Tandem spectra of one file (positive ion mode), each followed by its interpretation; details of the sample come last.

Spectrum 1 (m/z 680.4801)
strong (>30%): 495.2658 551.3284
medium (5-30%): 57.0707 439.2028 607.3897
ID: Best ion formula, uncertain: C42H67NO4P+. This ion alone may not settle the call. Retention time: 1859 s.

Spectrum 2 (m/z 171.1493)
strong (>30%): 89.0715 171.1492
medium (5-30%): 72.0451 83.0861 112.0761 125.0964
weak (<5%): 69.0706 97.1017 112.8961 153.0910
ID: Ion C9H19N2O+, likely [M+H]+ of C9H18N2O; structure open. Retention time: 1856 s.
Chance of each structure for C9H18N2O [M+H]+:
3-Cyclohexyl-1,1-dimethylurea, CN(C)C(=O)NC1CCCCC1 (0.46)
[(E)-hex-2-enyl] N,N-dimethylcarbamimidate, CCCC=CCOC(=N)N(C)C (0.03)
something else (0.51)
Peaks:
m/z 69.0706 C5H9+
m/z 72.0451 C3H6NO+ loss of C6H13N
m/z 83.0861 C6H11+ loss of C3H8N2O
m/z 89.0715 C3H9N2O+ loss of C6H10
m/z 97.1017 C7H13+ loss of C2H6N2O
m/z 112.0761 C6H10NO+ loss of C3H9N
m/z 125.0964 C8H13O+ loss of CH6N2
m/z 171.1492 C9H19N2O+ (precursor)

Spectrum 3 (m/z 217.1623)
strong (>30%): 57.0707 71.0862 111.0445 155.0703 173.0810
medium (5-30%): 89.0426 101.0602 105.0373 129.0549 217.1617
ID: Best ion formula, uncertain: C12H25OS+. This spectrum alone may not be enough to confirm it. Retention time: 1859 s.

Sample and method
Organism listed for the study: Bathymodiolus antarcticus|1684310
Mass spectrometer: Q Exactive
Preparation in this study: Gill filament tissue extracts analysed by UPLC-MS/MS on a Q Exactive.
Material: gill filament
Title: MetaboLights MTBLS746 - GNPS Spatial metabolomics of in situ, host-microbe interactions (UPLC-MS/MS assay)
